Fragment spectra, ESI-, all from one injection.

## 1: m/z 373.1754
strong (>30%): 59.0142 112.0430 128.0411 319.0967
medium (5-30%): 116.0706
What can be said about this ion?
Best ion formula, uncertain: C20H25N2O5-. Much of the strong signal is not assigned to this ion. The spectrum may be mixed. It comes off at 6.2 min. CE 30.

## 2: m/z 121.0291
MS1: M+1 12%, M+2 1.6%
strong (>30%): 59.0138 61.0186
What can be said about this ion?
Best ion formula, uncertain: C7H5O2-. Much of the strong signal is not assigned to this ion. It comes off at 6.1 min. CE 30.

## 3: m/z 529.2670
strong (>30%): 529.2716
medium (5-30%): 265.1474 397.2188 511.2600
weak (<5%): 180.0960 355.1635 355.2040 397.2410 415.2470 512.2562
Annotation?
Mass differences fit H2O to 511.2600. Ranked ion formulas (unconfirmed): C32H37N2O5- (score 0.40, explains 84%); C27H37N4O7- (score 0.11, explains 84%). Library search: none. It comes off at 6.5 min. CE 30.

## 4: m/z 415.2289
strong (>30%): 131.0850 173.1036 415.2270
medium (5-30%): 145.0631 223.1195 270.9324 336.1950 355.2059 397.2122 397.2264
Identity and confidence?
Composition C17H31N6O6-; not identified further. A better scan would help confirm this. It comes off at 6.4 min. CE 30.
Peaks:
- 415.2270 C17H31N6O6- precursor
- 355.2059 C15H27N6O4- (C2H4O2 lost)
- 173.1036 C6H13N4O2-
- 145.0631 C5H9N2O3-
- 131.0850 C10H11-

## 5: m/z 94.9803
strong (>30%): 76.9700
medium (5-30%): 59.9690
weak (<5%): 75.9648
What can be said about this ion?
Composition CH3O3S-; not identified further. A better scan would help confirm this. It comes off at 6.2 min. CE 30.
Peaks:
- 76.9700 CHO2S- (H2O lost)
Structure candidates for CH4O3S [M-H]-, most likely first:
- 0.11 Methanesulfonic acid, CS(=O)(=O)O
- 0.03 hydroxymethanesulfinic acid, O=S(O)CO
- 0.03 sulfanylmethanetriol, OC(O)(O)S
- 0.83 something else

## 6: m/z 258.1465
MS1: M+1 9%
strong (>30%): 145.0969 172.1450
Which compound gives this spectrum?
Best ion formula, uncertain: C11H20N3O4-. A better scan would help confirm this. It comes off at 6.2 min. CE 30.
Peaks:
- 172.1450 C8H18N3O- (C3H2O3 lost)
- 145.0969 C6H13N2O2-
Structure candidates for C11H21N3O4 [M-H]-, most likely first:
- 0.08 CC(=O)NC(C)C(=O)NC(CCCCN)C(=O)O (in silico)
- 0.03 Hydroxyprolyl-Lysine, NCCCCC(NC(=O)C1CC(O)CN1)C(=O)O
- 0.89 something else

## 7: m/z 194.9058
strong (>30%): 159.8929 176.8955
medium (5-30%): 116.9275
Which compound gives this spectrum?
Reads as inorganic or metal-containing ion. It comes off at 6.4 min. CE 30.

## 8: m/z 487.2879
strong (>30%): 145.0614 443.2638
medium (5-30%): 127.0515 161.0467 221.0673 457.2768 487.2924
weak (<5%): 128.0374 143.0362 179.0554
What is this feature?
Formula: undetermined. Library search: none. The spectrum may be mixed. It comes off at 6.4 min. CE 30.

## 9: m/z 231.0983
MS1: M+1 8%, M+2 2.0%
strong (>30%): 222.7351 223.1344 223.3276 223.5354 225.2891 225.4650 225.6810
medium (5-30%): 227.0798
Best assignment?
Best ion formula, uncertain: C9H15N2O5-. A better scan would help confirm this. Much of the strong signal is not assigned to this ion. It comes off at 6.7 min. CE 30.

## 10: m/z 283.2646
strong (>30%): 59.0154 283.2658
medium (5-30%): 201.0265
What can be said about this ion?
Composition C18H35O2-; not identified further. The spectrum may be mixed. It comes off at 6.2 min. CE 30.
Peaks:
- 283.2658 C18H35O2- precursor
- 59.0154 C2H3O2-
Structure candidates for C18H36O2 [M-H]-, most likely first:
- 0.15 Palmityl acetate, CCCCCCCCCCCCCCCCOC(C)=O
- 0.04 octadec-9-ene-1,2-diol, CCCCCCCCC=CCCCCCCC(O)CO
- 0.81 something else

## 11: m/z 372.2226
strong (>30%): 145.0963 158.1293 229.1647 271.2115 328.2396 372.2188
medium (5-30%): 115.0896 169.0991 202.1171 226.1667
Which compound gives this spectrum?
Small ions: 145.0963 C6H13N2O2-. Formula: undetermined. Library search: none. It comes off at 6.5 min. CE 30.

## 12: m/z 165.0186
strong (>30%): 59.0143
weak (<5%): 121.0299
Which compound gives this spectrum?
Likely formula C8H6O4 ([M-H]-, ion C8H5O4-). The spectrum may be mixed. It comes off at 6.1 min. CE 30.

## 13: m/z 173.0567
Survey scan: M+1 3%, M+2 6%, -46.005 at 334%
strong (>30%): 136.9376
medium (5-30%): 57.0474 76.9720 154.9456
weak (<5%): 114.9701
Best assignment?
Best ion formula, uncertain: C6H9N2O4-. Another ion of the same compound would help confirm this. Much of the strong signal is not assigned to this ion. It comes off at 6.2 min. CE 30.

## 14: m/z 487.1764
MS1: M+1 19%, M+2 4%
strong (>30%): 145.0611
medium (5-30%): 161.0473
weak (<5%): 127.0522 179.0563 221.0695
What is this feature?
Ranked ion formulas (unconfirmed): C17H31N2O14- (score 0.09, explains 100%). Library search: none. It comes off at 6.3 min. CE 30.

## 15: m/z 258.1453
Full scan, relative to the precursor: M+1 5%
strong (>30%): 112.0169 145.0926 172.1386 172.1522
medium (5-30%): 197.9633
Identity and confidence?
Composition C11H20N3O4-; not identified further. A better scan would help confirm this. Much of the strong signal is not assigned to this ion. It comes off at 6.2 min. CE 30.

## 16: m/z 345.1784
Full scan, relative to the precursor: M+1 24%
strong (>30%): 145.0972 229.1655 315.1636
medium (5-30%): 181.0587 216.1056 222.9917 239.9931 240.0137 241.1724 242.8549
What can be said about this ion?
Likely formula C14H26N4O6 ([M-H]-, ion C14H25N4O6-). A better scan would help confirm this. It comes off at 6.6 min. CE 30.
Peaks:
- 315.1636 C13H23N4O5- (CH2O lost)
- 229.1655 C10H21N4O2-
- 145.0972 C6H13N2O2-
Structure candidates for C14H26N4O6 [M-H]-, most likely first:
- 0.13 CC(=O)NC(C)C(=O)NC(CO)C(=O)NC(CCCCN)C(=O)O (in silico)
- 0.87 something else

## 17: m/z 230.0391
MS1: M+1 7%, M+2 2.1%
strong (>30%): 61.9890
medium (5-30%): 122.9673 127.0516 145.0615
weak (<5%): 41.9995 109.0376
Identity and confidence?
Ranked ion formulas (unconfirmed): C7H8N3O6- (score 0.14, explains 67%). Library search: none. It comes off at 6.1 min. CE 30.

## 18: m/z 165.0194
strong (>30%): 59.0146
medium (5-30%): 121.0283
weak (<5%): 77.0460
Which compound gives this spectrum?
Composition C8H5O4-; not identified further. The spectrum may be mixed. It comes off at 6.2 min. CE 30.

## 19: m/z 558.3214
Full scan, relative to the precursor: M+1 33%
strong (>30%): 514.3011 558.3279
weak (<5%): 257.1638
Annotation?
Best ion formula, uncertain: C24H44N7O8-. It comes off at 6.6 min. CE 30.
Peaks:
- 558.3279 C24H44N7O8- precursor
- 514.3011 C22H40N7O7- (C2H4O lost)

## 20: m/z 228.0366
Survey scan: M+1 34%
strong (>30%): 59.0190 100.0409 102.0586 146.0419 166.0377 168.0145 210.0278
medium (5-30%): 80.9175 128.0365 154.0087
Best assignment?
Mass differences fit H2O to 210.0278, C2H4O2 to 168.0145. Small ions: 100.0409 C4H6NO2-. Formula: undetermined. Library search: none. It comes off at 6.4 min. CE 30.

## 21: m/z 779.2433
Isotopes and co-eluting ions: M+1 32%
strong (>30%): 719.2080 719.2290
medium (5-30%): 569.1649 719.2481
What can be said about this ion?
Best ion formula, uncertain: C29H47O24-. Another ion of the same compound would help confirm this. It comes off at 6.2 min. CE 30.

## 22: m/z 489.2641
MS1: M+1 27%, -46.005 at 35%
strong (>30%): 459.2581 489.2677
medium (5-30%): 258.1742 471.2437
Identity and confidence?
Best ion formula, uncertain: C20H37N6O8-. It comes off at 6.6 min. CE 30.
Peaks:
- 489.2677 C20H37N6O8- precursor
- 459.2581 C19H35N6O7- (CH2O lost)
- 258.1742 C14H20N5-

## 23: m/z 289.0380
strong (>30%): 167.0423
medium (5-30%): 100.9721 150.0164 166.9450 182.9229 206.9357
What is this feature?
Reads as inorganic or metal-containing ion. A better scan would help confirm this. It comes off at 6.1 min. CE 30.

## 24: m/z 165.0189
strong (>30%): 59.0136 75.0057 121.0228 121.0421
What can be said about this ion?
Composition C8H5O4-; not identified further. Much of the strong signal is not assigned to this ion. The spectrum may be mixed. It comes off at 6.2 min. CE 30.

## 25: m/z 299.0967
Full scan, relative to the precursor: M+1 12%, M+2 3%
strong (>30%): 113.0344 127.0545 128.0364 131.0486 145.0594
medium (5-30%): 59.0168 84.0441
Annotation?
Best ion formula, uncertain: C10H19O10-. Another ion of the same compound would help confirm this. Much of the strong signal is not assigned to this ion. It comes off at 6.2 min. CE 30.

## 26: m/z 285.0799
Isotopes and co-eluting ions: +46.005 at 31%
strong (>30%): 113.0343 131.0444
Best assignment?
Best ion formula, uncertain: C10H13N4O6-. A better scan would help confirm this. It comes off at 6.2 min. CE 30.
Peaks:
- 131.0444 C4H7N2O3-
- 113.0343 C4H5N2O2-

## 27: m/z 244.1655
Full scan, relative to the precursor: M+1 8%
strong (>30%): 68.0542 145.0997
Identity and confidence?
Likely formula C11H23N3O3 ([M-H]-, ion C11H22N3O3-). A better scan would help confirm this. It comes off at 6.2 min. CE 30.
Peaks:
- 145.0997 C6H13N2O2- (C5H9NO lost)
Structure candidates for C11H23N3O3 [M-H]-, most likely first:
- 0.36 Valyllysine, CC(C)C(N)C(=O)NC(CCCCN)C(=O)O
- 0.64 something else

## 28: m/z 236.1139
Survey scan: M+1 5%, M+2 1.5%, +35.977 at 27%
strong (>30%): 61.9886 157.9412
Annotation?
Best ion formula, uncertain: C9H18NO6-. A better scan would help confirm this. It comes off at 6.2 min. CE 30.

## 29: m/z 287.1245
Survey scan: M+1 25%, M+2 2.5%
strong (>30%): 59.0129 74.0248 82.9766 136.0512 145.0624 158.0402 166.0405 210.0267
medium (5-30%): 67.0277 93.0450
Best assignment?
Best ion formula, uncertain: C12H19N2O6-. Another ion of the same compound would help confirm this. Much of the strong signal is not assigned to this ion. It comes off at 6.4 min. CE 30.

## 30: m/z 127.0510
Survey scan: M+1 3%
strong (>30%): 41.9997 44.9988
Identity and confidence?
Likely formula C5H8N2O2 ([M-H]-, ion C5H7N2O2-). A better scan would help confirm this. It comes off at 6.1 min. CE 30.
Peaks:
- 44.9988 CHO2- (C4H6N2 lost)
- 41.9997 CNO- (C4H7NO lost)
Structure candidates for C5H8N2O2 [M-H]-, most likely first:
- 0.12 5,6-dihydro thymine, CC1CNC(=O)NC1=O
- 0.07 5,5-Dimethylhydantoin, CC1(C)NC(=O)NC1=O
- 0.81 something else

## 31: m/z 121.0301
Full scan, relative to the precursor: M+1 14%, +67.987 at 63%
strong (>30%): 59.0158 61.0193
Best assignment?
Composition C7H5O2-; not identified further. A better scan would help confirm this. Much of the strong signal is not assigned to this ion. It comes off at 6.2 min. CE 30.

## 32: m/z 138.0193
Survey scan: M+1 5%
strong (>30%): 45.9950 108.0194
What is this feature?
Likely formula C6H5NO3 ([M-H]-, ion C6H4NO3-). A better scan would help confirm this. It comes off at 6.1 min. CE 30.
Structure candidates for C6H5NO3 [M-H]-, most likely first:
- 0.35 3-nitrophenol, O=[N+]([O-])c1cccc(O)c1
- 0.24 4-Nitrophenol, O=[N+]([O-])c1ccc(O)cc1
- 0.10 2-nitrophenol, O=[N+]([O-])c1ccccc1O
- 0.31 something else

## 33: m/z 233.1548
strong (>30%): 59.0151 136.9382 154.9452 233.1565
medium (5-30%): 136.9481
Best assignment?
Reads as inorganic or metal-containing ion. A better scan would help confirm this. The spectrum may be mixed. It comes off at 6.1 min. CE 30.

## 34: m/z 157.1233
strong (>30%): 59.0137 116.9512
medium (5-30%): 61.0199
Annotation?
Likely formula C9H18O2 ([M-H]-, ion C9H17O2-). The spectrum may be mixed. It comes off at 6.1 min. CE 30.
Peaks:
- 59.0137 C2H3O2- (C7H14 lost)
Structure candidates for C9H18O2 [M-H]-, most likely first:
- 0.32 Heptyl acetate, CCCCCCCOC(C)=O
- 0.68 something else

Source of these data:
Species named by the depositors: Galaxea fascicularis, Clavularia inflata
Mass spectrometer: ABI Sciex 6600 TripleTOF
Preparation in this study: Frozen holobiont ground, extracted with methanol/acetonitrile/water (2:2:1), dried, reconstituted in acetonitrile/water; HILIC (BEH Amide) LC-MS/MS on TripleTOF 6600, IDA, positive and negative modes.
Method: HILIC, negative mode
Treatment: control (27 °C)
Time: 72 h
Material: whole coral holobiont
Data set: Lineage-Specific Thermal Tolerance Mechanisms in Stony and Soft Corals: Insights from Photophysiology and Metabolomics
